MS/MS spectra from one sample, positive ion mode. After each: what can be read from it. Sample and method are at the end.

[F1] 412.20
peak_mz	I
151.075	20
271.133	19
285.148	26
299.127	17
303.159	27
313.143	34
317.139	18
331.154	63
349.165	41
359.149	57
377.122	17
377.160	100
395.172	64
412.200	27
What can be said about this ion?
Formula: undetermined. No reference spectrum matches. Elutes at 341 s.

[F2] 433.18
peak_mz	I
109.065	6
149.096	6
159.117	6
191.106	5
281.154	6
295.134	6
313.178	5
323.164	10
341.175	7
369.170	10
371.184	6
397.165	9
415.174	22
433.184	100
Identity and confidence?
By mass alone: 159.117 C12H15+, 149.096 C10H13O+, 109.065 C7H9O+. Formula: undetermined. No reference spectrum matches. Elutes at 358 s.

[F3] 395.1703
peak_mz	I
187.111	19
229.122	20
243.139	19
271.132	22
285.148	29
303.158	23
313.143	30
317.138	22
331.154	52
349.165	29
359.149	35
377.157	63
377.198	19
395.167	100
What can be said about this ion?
Formula: undetermined. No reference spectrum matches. Elutes at 359 s.

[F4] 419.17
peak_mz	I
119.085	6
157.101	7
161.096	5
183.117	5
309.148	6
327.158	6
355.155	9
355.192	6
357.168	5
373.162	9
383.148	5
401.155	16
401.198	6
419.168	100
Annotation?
By mass alone: 157.101 C12H13+, 119.085 C9H11+. Formula: undetermined. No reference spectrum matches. Elutes at 353 s.

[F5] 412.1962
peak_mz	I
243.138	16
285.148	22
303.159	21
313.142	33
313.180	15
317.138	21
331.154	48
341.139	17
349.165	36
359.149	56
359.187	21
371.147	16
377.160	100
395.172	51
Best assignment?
Formula: undetermined. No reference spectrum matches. Elutes at 357 s.

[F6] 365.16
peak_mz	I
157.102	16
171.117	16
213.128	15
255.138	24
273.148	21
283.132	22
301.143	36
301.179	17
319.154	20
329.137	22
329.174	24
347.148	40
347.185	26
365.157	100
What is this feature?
By mass alone: 171.117 C13H15+, 157.102 C12H13+. Formula: undetermined. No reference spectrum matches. Elutes at 359 s.

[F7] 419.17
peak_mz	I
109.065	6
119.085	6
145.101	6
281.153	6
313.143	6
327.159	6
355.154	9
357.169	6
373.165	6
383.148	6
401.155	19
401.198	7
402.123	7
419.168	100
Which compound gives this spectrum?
By mass alone: 145.101 C11H13+, 119.085 C9H11+, 109.065 C7H9O+. Formula: undetermined. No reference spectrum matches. Elutes at 342 s.

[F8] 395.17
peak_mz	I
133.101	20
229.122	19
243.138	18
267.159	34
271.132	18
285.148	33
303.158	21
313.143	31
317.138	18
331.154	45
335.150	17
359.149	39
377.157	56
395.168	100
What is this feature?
By mass alone: 133.101 C10H13+. Formula: undetermined. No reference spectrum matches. Elutes at 346 s.

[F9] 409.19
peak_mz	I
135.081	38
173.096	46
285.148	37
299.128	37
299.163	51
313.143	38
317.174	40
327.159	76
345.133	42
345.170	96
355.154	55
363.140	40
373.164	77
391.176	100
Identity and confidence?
Reads as calcium adduct ion (CaC17H36NO5Cl+). (p = 0.65). Elutes at 356 s.

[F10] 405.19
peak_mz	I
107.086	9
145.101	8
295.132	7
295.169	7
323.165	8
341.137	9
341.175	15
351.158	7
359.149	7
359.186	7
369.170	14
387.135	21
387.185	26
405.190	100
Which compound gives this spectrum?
By mass alone: 145.101 C11H13+, 107.086 C8H11+. Formula: undetermined. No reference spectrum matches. Elutes at 355 s.

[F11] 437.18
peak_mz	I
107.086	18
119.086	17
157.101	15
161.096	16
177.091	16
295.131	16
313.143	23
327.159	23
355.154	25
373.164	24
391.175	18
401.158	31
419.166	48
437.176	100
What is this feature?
By mass alone: 157.101 C12H13+, 119.086 C9H11+, 107.086 C8H11+. Formula: undetermined. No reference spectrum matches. Elutes at 345 s.

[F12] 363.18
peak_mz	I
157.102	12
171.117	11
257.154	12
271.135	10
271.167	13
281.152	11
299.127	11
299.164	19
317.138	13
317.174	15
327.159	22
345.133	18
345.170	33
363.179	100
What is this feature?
By mass alone: 171.117 C13H15+, 157.102 C12H13+. Formula: undetermined. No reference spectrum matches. Elutes at 359 s.

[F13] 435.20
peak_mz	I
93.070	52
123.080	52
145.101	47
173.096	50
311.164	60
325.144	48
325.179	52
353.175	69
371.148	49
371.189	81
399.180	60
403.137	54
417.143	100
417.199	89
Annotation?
By mass alone: 145.101 C11H13+, 123.080 C8H11O+, 93.070 C7H9+. Formula: undetermined. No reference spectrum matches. Elutes at 357 s.

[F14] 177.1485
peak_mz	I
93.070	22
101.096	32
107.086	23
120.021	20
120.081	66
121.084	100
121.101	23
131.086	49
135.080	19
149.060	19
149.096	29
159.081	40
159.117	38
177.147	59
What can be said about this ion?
By mass alone: 101.096 C6H13O+. Formula: undetermined. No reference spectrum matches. Elutes at 338 s.

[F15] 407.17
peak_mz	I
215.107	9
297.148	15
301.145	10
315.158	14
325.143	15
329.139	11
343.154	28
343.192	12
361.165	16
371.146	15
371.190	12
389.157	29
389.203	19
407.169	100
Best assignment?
Formula: undetermined. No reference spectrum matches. Elutes at 343 s.

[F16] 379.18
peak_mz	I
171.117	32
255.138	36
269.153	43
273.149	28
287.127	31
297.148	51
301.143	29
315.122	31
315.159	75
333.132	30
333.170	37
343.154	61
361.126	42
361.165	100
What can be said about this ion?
Reads as calcium adduct ion (CaC16H34NO4Cl+). (p = 0.55). Elutes at 348 s.

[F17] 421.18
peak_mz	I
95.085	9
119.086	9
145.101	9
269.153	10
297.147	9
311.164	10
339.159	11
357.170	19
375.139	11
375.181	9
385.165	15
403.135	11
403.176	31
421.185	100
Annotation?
By mass alone: 145.101 C11H13+, 119.086 C9H11+, 95.085 C7H11+. Formula: undetermined. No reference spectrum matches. Elutes at 351 s.

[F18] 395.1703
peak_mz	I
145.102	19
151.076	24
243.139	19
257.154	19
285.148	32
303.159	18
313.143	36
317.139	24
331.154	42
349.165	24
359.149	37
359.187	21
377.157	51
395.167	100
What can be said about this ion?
By mass alone: 145.102 C11H13+. Formula: undetermined. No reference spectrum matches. Elutes at 340 s.

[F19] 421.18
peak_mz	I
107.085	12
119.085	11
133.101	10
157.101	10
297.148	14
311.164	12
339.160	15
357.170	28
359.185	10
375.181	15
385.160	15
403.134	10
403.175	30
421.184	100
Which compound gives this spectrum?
By mass alone: 157.101 C12H13+, 133.101 C10H13+, 119.085 C9H11+, 107.085 C8H11+. Formula: undetermined. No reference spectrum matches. Elutes at 360 s.

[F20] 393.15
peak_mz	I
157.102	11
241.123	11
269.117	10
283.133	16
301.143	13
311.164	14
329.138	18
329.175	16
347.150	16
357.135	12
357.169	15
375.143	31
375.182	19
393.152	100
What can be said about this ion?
Reads as calcium adduct ion (CaC15H31NO6S+). (p = 0.64). Elutes at 341 s.

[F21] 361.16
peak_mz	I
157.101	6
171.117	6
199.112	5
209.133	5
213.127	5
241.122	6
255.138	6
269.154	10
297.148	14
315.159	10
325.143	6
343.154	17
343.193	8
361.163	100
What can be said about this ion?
By mass alone: 171.117 C13H15+, 157.101 C12H13+. Formula: undetermined. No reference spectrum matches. Elutes at 359 s.

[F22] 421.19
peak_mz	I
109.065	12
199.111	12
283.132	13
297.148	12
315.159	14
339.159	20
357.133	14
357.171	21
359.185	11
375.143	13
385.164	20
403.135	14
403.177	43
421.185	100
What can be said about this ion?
By mass alone: 109.065 C7H9O+. Formula: undetermined. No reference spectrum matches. Elutes at 337 s.

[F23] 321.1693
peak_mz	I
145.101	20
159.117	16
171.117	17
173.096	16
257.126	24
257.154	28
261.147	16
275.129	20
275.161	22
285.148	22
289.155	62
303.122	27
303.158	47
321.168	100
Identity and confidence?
By mass alone: 171.117 C13H15+, 159.117 C12H15+, 145.101 C11H13+. Formula: undetermined. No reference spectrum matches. Elutes at 349 s.

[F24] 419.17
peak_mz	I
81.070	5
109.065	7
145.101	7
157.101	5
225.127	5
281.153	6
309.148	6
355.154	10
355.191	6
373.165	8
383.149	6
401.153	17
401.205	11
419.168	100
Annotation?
By mass alone: 157.101 C12H13+, 145.101 C11H13+, 109.065 C7H9O+, 81.070 C6H9+. Formula: undetermined. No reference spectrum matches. Elutes at 360 s.

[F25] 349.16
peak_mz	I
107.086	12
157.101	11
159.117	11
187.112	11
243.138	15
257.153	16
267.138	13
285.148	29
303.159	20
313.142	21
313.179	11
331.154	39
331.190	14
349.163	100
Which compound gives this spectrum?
Reads as calcium adduct ion (CaC14H31NO4S+). (p = 0.56). Elutes at 357 s.

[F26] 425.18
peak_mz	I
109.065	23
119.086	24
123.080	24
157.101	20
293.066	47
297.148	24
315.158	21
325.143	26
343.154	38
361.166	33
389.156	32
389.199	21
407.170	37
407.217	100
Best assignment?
By mass alone: 157.101 C12H13+, 123.080 C8H11O+, 119.086 C9H11+, 109.065 C7H9O+. Formula: undetermined. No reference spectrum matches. Elutes at 345 s.

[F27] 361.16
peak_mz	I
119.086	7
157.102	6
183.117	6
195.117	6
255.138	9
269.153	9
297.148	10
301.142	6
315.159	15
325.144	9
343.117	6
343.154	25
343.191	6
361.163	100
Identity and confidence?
By mass alone: 157.102 C12H13+, 119.086 C9H11+. Formula: undetermined. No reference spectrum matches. Elutes at 352 s.

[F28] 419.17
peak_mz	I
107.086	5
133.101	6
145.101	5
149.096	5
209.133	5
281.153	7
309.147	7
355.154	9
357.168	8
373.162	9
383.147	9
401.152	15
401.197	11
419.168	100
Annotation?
By mass alone: 149.096 C10H13O+, 145.101 C11H13+, 133.101 C10H13+, 107.086 C8H11+. Formula: undetermined. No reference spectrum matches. Elutes at 348 s.

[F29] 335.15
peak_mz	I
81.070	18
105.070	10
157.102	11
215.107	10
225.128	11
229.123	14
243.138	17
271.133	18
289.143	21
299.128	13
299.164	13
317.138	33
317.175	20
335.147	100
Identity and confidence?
By mass alone: 157.102 C12H13+, 105.070 C8H9+, 81.070 C6H9+. Formula: undetermined. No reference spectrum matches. Elutes at 343 s.

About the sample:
Source given for the study: environmental samples
Mass spectrometer: Q Exactive
Preparation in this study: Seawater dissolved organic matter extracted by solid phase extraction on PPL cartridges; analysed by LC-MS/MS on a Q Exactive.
Study design: Non-targeted LC-MS/MS of dissolved organic matter extracted from coral reef seawater collected during a cruise across several reef sites. The design compares reef water samples from different sites, with system blanks as controls.
Material: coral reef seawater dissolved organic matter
Extract: PPL solid phase extraction
Setting: coral reef
Title: Coral Reef DOM - HRAMP
Tags: Coral reef, DOM, Dissolved Organic Matter, Environmental Metabolomics
Repository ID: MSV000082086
